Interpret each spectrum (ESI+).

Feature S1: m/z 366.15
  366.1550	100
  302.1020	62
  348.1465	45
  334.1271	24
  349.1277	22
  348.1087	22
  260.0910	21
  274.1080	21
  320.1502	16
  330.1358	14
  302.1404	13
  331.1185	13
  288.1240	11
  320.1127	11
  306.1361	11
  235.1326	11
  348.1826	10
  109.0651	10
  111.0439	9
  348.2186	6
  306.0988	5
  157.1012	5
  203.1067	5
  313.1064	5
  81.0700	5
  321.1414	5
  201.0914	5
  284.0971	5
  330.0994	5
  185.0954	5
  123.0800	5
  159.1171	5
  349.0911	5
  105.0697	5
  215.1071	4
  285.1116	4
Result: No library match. Formula: undetermined. Low-mass fragments fit 157.1012 C12H13+, 109.0651 C7H9O+, 81.0700 C6H9+. RT = 239 s

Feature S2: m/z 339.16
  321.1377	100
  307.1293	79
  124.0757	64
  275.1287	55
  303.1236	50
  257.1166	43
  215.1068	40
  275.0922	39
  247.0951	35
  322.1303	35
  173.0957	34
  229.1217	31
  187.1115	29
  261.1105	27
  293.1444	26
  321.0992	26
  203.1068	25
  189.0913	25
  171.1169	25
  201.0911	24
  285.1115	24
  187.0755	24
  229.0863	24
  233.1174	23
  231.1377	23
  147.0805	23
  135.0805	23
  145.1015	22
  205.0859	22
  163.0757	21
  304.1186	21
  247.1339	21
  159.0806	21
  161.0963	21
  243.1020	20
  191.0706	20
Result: Likely calcium adduct ion: CaC15H27N2O4+. Estimated probability 0.55. RT = 239 s

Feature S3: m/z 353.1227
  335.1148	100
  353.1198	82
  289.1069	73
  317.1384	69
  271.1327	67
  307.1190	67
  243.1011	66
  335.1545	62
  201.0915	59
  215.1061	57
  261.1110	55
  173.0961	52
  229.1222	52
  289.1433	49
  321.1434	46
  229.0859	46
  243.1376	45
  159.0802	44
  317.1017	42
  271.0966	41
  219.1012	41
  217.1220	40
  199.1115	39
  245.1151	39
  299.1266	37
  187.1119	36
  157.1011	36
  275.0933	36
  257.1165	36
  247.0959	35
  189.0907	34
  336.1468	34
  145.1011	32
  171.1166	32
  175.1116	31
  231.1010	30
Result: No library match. Formula: undetermined. Low-mass fragments fit 157.1011 C12H13+, 145.1011 C11H13+. RT = 244 s

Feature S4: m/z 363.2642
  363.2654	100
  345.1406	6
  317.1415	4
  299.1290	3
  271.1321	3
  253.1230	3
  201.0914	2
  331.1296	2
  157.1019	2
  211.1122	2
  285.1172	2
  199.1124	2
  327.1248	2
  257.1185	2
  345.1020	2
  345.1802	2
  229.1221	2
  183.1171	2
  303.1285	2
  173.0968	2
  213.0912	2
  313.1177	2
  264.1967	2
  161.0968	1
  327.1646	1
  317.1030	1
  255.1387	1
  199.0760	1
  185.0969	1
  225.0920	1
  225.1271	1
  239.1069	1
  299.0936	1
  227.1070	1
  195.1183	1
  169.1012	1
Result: Likely calcium adduct ion: CaC15H39N4O3+. Estimated probability 0.60. RT = 249 s

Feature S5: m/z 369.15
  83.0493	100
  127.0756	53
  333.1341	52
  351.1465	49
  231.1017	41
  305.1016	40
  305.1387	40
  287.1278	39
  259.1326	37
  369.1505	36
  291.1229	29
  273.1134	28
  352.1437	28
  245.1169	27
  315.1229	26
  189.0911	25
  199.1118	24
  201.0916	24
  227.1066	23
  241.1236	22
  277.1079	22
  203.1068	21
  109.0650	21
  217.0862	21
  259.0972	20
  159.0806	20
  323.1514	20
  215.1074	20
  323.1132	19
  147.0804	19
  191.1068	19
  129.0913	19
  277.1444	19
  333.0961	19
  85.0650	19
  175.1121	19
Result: Likely calcium adduct ion: CaC13H31NO6S+. Estimated probability 0.53. RT = 263 s

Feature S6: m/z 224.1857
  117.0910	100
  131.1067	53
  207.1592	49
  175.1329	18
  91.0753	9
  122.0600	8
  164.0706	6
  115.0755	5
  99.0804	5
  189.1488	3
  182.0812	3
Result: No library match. Formula: undetermined. Low-mass fragments fit 91.0753 C4H11O2+. RT = 267 s

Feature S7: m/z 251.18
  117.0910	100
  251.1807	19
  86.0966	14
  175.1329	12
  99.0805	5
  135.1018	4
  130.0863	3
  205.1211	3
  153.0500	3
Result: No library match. Formula: undetermined. Low-mass fragments fit 117.0910 C6H13O2+, 86.0966 C5H12N+. RT = 268 s

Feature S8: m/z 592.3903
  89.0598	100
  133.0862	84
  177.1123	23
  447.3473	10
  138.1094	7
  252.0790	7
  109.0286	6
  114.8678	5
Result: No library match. Formula: undetermined. Low-mass fragments fit 133.0862 C6H13O3+, 109.0286 C6H5O2+, 89.0598 C4H9O2+. RT = 269 s

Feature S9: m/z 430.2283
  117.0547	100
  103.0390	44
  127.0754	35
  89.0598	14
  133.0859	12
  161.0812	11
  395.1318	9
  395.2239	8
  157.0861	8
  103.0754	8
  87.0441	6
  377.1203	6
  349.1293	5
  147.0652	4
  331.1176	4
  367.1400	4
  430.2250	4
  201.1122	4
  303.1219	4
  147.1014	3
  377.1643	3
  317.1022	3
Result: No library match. Formula: undetermined. Low-mass fragments fit 127.0754 C7H11O2+, 117.0547 C5H9O3+, 103.0390 C4H7O3+. RT = 269 s

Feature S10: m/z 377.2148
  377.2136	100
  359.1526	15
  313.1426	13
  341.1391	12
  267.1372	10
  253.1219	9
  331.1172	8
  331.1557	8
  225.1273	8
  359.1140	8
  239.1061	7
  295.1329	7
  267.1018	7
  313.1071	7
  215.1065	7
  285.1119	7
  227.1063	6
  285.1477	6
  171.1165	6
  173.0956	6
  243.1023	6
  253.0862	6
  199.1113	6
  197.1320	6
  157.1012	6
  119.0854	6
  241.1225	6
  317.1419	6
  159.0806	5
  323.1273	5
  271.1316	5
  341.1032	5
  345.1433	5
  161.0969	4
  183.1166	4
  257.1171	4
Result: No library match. Formula: undetermined. Low-mass fragments fit 171.1165 C13H15+, 157.1012 C12H13+, 119.0854 C9H11+. RT = 273 s

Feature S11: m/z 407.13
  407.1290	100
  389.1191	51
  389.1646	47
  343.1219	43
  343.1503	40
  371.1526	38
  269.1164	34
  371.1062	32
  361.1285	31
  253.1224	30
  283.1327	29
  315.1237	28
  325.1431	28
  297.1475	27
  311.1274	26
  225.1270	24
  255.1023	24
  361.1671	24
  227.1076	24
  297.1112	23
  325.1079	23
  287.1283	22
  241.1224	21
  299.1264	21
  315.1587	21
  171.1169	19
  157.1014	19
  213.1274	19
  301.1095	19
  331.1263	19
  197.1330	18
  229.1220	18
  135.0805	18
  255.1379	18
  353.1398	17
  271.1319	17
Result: Likely calcium adduct ion: CaC18H27N2O4S+. Estimated probability 0.73. RT = 273 s

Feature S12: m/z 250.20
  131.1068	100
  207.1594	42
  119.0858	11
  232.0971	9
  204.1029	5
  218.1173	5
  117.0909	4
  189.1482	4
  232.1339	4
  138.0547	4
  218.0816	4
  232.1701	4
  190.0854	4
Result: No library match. Formula: undetermined. Low-mass fragments fit 131.1068 C7H15O2+. RT = 274 s

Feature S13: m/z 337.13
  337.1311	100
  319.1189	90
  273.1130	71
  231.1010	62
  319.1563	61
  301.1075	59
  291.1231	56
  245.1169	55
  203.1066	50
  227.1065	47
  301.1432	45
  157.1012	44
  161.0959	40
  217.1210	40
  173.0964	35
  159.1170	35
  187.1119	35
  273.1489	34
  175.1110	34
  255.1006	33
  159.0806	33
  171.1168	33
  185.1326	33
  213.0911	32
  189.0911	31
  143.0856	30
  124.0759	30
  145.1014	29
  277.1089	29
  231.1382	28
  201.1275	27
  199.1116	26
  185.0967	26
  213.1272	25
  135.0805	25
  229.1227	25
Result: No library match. Formula: undetermined. Low-mass fragments fit 171.1168 C13H15+, 159.1170 C12H15+, 157.1012 C12H13+. RT = 277 s

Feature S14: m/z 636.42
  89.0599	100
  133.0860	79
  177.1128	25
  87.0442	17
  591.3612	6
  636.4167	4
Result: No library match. Formula: undetermined. Low-mass fragments fit 133.0860 C6H13O3+, 89.0599 C4H9O2+, 87.0442 C4H7O2+. RT = 278 s

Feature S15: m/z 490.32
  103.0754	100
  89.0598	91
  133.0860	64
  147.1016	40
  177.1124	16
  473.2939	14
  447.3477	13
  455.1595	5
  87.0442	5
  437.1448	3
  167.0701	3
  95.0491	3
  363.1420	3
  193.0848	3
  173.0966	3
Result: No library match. Formula: undetermined. Low-mass fragments fit 133.0860 C6H13O3+, 103.0754 C5H11O2+, 89.0598 C4H9O2+. RT = 281 s

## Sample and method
Source given for the study: environmental samples
Instrument: Q Exactive
Preparation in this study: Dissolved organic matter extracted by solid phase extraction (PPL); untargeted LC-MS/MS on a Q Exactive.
This injection: material: coral reef dissolved organic matter (PPL extract); setting: coral reef incubation experiment; extract: solid phase extraction PPL
Project: Coral reef DOM - REACTOME Hawaii 2017
